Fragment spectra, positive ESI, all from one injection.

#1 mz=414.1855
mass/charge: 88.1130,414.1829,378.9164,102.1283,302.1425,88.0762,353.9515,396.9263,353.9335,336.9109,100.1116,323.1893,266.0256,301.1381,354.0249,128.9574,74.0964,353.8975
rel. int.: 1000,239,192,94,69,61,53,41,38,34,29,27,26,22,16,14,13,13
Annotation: Fragments with one fitting formula: 102.1283 C6H16N+, 88.1130 C5H14N+, 88.0762 C4H10NO+. Tentative formulas, best first: C22H28N3O3S+, score 0.15. Eluted at 15.8 min.

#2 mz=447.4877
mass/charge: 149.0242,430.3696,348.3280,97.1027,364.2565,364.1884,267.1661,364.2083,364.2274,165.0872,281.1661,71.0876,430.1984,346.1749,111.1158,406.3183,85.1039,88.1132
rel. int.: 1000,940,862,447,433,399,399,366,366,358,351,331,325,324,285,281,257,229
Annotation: Unknown. Eluted at 11.6 min.

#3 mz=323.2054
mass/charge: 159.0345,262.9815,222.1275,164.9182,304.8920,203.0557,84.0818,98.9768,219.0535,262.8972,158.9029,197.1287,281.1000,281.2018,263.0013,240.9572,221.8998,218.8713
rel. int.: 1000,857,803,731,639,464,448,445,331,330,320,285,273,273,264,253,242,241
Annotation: No annotation. Eluted at 17.9 min.

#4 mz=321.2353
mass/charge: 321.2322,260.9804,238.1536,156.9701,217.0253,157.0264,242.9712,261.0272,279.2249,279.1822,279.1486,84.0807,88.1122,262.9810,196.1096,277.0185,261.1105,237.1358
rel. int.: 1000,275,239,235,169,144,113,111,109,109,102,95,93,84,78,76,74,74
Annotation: Precursor loses C2H2O to 279.2249. Fragments with one fitting formula: 88.1122 C5H14N+, 84.0807 C5H10N+. Often a marker: 84.0807 (lysine or pipecolate immonium); isomers are possible. Eluted at 12.6 min.

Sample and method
Sample origin: Homo sapiens
Clinical group: scleroderma, low risk of PAH
Material: plasma
Method: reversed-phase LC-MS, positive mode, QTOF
Treatment: peak exercise
Study: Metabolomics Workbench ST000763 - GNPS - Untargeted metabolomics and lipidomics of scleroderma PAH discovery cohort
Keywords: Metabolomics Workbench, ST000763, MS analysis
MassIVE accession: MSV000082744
